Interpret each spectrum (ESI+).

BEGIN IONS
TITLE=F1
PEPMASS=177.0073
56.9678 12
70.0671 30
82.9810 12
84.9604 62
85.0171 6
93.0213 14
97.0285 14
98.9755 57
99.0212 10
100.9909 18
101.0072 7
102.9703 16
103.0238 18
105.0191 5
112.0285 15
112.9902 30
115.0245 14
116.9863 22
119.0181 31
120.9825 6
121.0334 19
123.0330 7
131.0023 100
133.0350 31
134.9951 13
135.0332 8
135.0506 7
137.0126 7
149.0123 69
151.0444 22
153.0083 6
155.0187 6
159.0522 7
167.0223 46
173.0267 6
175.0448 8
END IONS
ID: Likely calcium adduct ion: CaC4H9O5+. Eluted at 18 s.

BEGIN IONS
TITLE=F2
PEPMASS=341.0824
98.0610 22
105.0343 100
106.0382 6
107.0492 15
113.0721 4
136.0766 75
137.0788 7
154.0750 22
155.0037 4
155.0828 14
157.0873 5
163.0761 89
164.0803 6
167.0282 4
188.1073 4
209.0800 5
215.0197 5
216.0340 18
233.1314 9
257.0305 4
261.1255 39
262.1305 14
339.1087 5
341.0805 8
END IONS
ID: Tentatively cyclo(Pro-sTyr), O=C1NC(Cc2ccc(OS(=O)(=O)O)cc2)C(=O)N2CCCC12 or a related isomer (C14H16N2O6S, [M+H]+). Eluted at 52 s.
Peaks: 98.0610 C5H8NO+; 105.0343 C7H5O+; 107.0492 C7H7O+; 113.0721 C5H9N2O+; 136.0766 C8H10NO+; 155.0828 C7H11N2O2+; 157.0873 C8H13O3+; 163.0761 C10H11O2+; 188.1073 C12H14NO+; 209.0800 C11H13O4+; 216.0340 C8H10NO4S+; 233.1314 C13H17N2O2+; 261.1255 C14H17N2O3+; 341.0805 precursor
Structure candidates for C14H16N2O6S [M+H]+, most likely first: 0.50 cyclo(Pro-sTyr), O=C1NC(Cc2ccc(OS(=O)(=O)O)cc2)C(=O)N2CCCC12; 0.50 something else

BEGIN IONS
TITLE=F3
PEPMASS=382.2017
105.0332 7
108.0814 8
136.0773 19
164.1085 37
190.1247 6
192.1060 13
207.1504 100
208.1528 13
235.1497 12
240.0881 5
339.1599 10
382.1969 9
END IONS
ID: Best ion formula, uncertain: C18H28N3O6+. Eluted at 94 s.
Peaks: 105.0332 C7H5O+; 108.0814 C7H10N+; 136.0773 C8H10NO+; 164.1085 C10H14NO+; 190.1247 C12H16NO+; 207.1504 C12H19N2O+; 240.0881 C11H14NO5+; 382.1969 precursor

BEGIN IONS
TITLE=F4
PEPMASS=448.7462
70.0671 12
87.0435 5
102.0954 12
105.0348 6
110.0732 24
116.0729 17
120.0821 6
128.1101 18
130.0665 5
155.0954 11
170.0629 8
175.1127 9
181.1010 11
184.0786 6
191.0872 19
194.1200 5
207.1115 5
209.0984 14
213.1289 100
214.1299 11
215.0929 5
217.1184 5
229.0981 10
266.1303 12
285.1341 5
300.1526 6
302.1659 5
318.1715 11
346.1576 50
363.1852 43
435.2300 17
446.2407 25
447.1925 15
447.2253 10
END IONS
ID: By mass alone: 87.0435 C4H7O2+, 70.0671 C4H8N+. Eluted at 175 s.

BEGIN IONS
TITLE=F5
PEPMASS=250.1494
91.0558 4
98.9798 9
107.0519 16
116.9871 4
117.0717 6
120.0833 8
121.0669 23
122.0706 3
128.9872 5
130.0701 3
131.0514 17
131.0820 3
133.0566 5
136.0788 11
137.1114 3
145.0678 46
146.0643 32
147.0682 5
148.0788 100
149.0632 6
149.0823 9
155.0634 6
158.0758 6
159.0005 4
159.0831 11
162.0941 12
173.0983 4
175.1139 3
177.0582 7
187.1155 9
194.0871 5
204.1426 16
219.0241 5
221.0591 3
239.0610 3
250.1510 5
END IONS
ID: Losses from the precursor: CH2O2 to 204.1426. Formula candidates: C11H24NO3S+, score 0.41. Eluted at 176 s.

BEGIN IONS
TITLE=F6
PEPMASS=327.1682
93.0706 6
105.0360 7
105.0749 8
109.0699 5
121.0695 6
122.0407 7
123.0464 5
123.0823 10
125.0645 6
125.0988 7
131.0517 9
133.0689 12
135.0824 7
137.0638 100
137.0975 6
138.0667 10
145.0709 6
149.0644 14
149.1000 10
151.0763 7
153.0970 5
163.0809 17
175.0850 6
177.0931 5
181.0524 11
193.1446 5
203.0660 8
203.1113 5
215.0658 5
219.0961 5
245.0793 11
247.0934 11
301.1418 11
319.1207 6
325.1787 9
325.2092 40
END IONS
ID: By mass alone: 123.0823 C8H11O+, 93.0706 C7H9+. Eluted at 206 s.

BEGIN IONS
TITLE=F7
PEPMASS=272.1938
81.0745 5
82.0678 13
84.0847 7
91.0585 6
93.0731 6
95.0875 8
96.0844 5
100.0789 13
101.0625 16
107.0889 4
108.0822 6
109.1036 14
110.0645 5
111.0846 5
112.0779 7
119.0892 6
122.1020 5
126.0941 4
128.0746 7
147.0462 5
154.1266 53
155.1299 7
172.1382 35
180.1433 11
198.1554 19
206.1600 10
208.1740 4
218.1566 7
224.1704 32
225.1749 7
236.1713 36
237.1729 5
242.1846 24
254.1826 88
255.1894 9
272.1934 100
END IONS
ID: Losses from the precursor: H2O to 254.1826, CH2O to 242.1846, 2 H2O to 236.1713. By mass alone: 95.0875 C7H11+. Eluted at 217 s.

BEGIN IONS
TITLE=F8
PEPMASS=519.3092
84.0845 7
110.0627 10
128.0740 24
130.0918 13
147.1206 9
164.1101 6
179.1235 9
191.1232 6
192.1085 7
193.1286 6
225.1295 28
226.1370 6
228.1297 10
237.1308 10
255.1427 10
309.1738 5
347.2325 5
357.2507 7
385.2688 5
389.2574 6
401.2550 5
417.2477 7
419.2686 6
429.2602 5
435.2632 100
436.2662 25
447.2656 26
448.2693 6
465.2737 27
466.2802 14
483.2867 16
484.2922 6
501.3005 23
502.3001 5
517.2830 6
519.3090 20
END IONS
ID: Losses from the precursor: H2O to 501.3005, 2 H2O to 483.2867, 3 H2O to 465.2737. Eluted at 244 s.

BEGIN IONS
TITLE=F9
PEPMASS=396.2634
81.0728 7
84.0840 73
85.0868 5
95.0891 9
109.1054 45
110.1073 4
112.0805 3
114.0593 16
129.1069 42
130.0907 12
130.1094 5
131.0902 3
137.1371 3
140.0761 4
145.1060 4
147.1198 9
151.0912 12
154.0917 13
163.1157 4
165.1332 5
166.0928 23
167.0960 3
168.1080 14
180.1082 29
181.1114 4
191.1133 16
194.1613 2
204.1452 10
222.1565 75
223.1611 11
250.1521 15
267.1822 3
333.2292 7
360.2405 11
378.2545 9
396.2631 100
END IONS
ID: Losses from the precursor: H2O to 378.2545, 2 H2O to 360.2405. Eluted at 267 s.

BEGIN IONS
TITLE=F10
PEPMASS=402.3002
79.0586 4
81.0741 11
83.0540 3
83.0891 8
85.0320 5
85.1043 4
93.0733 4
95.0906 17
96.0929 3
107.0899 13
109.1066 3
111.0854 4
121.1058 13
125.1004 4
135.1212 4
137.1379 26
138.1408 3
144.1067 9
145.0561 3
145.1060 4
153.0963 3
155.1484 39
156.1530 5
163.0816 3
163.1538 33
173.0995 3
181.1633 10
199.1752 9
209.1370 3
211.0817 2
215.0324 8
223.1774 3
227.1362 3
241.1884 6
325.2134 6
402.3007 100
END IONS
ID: By mass alone: 163.1538 C6H19N4O+. Eluted at 276 s.

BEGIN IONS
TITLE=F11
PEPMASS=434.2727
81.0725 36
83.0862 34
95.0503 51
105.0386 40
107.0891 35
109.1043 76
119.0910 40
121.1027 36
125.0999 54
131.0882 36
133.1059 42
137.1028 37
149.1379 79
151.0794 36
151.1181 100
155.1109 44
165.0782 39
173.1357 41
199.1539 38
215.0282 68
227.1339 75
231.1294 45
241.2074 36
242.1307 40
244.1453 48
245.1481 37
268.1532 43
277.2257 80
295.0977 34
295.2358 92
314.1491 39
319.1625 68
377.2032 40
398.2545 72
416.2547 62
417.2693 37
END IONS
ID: Best ion formula, uncertain: C21H40NO8+. This spectrum alone may not be enough to confirm it. Some main peaks are unassigned, so the spectrum may be mixed. Eluted at 276 s.

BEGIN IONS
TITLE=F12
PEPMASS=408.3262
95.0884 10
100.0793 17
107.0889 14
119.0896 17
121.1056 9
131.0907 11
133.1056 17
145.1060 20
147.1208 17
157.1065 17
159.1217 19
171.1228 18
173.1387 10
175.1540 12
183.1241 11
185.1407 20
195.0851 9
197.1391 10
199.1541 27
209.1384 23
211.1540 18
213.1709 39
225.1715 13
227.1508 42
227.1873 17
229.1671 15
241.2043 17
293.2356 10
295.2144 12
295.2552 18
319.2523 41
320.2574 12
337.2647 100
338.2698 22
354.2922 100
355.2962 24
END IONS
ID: Losses from the precursor: 3 H2O to 354.2922. Eluted at 288 s.

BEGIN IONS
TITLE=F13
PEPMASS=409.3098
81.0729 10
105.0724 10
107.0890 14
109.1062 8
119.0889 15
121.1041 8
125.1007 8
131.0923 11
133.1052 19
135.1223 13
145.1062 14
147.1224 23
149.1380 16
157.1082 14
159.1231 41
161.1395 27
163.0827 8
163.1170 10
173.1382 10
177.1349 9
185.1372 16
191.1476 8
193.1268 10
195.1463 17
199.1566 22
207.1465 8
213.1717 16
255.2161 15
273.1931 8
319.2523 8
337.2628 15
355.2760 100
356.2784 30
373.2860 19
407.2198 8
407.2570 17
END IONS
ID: Losses from the precursor: 2 H2O to 373.2860, 3 H2O to 355.2760. By mass alone: 161.1395 C6H17N4O+. Eluted at 307 s.

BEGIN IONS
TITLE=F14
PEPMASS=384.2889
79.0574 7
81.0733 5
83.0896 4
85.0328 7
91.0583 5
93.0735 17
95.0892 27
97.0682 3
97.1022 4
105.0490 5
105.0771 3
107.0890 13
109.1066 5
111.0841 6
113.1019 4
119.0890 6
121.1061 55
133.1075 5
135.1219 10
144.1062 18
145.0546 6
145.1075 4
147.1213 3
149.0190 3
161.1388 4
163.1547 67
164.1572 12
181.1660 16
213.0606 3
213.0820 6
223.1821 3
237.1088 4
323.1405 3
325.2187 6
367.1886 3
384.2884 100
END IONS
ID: By mass alone: 163.1547 C6H19N4O+, 97.1022 C7H13+. Eluted at 310 s.

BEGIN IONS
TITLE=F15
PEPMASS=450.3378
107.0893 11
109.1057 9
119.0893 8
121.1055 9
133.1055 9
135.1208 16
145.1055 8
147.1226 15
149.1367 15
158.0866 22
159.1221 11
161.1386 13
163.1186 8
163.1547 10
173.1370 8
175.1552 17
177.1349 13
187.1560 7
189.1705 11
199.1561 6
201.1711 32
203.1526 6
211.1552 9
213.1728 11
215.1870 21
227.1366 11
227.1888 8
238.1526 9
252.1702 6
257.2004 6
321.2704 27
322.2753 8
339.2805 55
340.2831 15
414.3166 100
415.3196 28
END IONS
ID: Losses from the precursor: 2 H2O to 414.3166. By mass alone: 163.1547 C6H19N4O+. Eluted at 319 s.

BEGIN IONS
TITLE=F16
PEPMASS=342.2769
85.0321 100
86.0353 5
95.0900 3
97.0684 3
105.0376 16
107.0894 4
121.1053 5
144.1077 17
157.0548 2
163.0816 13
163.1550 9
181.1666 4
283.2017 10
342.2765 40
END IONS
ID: Losses from the precursor: C3H9N to 283.2017. By mass alone: 163.1550 C6H19N4O+. Eluted at 319 s.

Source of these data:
Organism or sample type: Homo sapiens
Mass spectrometer: maXis
Preparation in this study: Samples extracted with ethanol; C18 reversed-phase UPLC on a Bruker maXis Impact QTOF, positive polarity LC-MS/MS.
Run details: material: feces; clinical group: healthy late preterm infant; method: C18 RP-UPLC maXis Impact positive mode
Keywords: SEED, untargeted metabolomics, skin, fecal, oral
